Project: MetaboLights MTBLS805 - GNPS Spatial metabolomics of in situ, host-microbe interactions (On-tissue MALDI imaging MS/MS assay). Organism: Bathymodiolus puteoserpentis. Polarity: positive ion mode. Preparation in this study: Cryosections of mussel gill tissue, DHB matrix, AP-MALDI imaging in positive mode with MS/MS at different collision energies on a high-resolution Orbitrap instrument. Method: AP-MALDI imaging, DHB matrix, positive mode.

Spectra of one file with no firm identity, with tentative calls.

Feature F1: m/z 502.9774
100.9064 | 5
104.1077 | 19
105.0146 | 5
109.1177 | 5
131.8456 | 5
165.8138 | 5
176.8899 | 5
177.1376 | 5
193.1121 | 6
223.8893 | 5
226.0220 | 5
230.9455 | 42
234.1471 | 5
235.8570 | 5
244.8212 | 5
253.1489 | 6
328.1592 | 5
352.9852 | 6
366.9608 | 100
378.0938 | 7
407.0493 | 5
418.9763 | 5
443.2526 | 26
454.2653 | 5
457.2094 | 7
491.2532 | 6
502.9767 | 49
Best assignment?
Reads as inorganic or metal-containing ion.

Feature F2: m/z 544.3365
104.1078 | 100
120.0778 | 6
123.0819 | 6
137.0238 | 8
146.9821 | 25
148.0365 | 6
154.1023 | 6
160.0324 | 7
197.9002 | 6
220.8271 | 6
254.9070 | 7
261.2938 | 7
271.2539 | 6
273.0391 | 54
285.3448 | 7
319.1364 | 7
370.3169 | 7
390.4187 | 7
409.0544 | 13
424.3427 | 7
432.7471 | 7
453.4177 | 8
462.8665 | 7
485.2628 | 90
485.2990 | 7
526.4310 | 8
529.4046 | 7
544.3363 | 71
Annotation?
Probably LPC 18:1, C26H52NO7P, as [M+Na]+.

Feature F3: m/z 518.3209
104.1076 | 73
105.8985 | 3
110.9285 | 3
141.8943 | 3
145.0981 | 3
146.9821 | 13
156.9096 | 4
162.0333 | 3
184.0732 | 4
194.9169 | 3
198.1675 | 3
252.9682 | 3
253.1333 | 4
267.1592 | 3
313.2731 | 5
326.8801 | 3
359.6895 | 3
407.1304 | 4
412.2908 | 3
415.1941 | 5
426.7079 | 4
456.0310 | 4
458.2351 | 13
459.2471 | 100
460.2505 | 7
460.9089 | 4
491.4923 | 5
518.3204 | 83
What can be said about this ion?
Tentatively the lipid LPC 16:0 (C24H50NO7P, [M+Na]+).

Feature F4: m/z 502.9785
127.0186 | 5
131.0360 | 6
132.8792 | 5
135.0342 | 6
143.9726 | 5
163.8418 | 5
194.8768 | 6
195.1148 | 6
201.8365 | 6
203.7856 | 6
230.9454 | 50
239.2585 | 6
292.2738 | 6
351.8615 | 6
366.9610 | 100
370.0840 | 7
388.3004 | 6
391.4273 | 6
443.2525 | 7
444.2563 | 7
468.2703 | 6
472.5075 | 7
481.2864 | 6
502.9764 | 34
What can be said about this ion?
Reads as inorganic or metal-containing ion.

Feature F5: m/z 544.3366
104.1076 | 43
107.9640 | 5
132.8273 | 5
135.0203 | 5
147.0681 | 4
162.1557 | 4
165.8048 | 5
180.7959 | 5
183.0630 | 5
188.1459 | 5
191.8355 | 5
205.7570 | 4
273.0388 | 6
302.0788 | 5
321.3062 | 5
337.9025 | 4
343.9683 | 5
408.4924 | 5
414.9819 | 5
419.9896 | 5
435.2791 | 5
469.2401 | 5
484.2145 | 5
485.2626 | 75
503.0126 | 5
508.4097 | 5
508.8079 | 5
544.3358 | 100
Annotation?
Probably LPC 18:1, C26H52NO7P, as [M+Na]+.

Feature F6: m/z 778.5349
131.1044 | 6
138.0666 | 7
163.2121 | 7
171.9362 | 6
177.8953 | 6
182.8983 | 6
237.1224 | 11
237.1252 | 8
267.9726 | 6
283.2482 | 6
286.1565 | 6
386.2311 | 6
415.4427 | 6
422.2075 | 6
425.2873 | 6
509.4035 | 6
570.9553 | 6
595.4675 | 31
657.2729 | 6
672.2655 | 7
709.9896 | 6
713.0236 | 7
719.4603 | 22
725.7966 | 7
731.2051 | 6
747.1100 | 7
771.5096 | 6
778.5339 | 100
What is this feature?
Best ion formula, uncertain: C42H78NNaO8P+.

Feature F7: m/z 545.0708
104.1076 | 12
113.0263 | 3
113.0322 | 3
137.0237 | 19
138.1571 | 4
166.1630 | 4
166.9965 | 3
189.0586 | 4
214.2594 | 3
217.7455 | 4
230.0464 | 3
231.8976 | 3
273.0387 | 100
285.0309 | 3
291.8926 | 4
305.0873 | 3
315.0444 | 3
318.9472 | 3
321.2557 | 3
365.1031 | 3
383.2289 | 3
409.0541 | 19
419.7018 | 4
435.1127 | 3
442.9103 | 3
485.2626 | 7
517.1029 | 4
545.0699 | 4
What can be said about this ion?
Best ion formula, uncertain: C28H17O12+.

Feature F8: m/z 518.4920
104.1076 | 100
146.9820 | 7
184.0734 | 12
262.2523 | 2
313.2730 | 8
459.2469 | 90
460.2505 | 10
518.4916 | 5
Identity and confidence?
Best ion formula, uncertain: C34H64NO2+. This spectrum alone may not be enough to confirm it.

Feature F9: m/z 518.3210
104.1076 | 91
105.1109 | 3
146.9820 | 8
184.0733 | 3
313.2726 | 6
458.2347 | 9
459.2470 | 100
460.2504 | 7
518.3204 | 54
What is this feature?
Probably LPC 16:0, C24H50NO7P, as [M+Na]+.

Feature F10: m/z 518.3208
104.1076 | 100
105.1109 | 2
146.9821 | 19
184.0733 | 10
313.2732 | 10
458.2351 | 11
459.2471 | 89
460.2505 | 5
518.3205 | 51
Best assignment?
Probably LPC 16:0, C24H50NO7P, as [M+Na]+.

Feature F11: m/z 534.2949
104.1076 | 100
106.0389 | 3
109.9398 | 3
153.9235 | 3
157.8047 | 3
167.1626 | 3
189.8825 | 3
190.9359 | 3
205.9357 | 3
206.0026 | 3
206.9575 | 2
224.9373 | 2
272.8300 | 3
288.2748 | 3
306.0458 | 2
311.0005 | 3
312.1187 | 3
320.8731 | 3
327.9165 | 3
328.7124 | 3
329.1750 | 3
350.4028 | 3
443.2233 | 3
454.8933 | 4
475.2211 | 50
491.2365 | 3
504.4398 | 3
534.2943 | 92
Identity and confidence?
Tentatively the lipid LPC 16:0 (C24H50NO7P, [M+K]+).

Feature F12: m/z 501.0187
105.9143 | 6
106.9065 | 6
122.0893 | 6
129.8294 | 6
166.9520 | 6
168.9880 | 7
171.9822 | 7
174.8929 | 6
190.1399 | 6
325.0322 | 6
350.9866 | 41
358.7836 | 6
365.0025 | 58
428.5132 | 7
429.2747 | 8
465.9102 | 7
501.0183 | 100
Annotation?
Reads as inorganic or metal-containing ion.

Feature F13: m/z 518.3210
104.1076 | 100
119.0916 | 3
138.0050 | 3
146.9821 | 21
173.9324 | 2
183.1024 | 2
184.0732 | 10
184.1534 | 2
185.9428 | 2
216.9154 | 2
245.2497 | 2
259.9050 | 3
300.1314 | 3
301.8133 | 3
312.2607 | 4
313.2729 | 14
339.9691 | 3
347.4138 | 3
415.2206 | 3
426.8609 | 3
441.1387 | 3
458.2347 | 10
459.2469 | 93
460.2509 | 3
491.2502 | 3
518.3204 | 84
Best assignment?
Probably LPC 16:0, C24H50NO7P, as [M+Na]+.

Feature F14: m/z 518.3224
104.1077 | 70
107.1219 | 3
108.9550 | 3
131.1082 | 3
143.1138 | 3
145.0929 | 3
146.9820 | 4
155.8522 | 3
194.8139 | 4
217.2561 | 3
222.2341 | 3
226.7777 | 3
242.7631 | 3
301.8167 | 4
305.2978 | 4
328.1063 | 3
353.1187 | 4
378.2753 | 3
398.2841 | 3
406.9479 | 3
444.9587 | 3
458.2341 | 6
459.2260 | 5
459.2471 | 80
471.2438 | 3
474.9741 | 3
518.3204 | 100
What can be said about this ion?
Probably LPC 16:0, C24H50NO7P, as [M+Na]+.

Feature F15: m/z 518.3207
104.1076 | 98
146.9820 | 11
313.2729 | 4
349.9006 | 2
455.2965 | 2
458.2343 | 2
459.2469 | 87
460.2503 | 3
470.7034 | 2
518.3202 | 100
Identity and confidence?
Probably LPC 16:0, C24H50NO7P, as [M+Na]+.

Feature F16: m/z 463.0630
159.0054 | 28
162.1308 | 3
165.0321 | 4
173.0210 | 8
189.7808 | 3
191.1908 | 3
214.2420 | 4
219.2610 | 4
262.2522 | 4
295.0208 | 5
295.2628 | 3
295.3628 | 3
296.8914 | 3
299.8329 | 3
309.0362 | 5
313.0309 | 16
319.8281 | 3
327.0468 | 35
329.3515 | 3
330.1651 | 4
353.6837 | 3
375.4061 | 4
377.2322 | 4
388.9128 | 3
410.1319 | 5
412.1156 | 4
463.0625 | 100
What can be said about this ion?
Ranked ion formulas (unconfirmed): C22H16NaO10+, score 0.13.

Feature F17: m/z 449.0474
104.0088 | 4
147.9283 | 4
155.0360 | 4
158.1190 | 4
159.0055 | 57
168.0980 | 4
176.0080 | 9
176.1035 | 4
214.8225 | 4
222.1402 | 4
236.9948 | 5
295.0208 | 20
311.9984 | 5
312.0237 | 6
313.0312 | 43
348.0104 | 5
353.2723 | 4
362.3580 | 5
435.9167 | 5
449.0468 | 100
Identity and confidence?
Ranked ion formulas (unconfirmed): C10H19N4O12P2+, score 0.08.

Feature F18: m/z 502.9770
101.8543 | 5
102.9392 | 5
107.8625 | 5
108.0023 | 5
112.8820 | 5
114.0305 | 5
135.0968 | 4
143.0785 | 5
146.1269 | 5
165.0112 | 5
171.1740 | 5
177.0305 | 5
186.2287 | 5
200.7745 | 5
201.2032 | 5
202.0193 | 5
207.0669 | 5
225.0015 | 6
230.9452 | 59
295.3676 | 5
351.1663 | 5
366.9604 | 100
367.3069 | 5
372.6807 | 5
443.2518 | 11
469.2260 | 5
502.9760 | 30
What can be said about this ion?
Reads as inorganic or metal-containing ion.

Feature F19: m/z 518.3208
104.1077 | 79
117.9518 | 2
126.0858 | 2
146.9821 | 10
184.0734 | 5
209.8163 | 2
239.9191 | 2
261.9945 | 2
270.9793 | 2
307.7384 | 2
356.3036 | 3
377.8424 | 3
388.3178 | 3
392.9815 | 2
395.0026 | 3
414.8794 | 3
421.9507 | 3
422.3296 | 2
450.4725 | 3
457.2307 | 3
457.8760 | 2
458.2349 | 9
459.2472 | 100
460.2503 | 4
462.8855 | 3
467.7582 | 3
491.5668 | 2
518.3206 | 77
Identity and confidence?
Tentatively the lipid LPC 16:0 (C24H50NO7P, [M+Na]+).
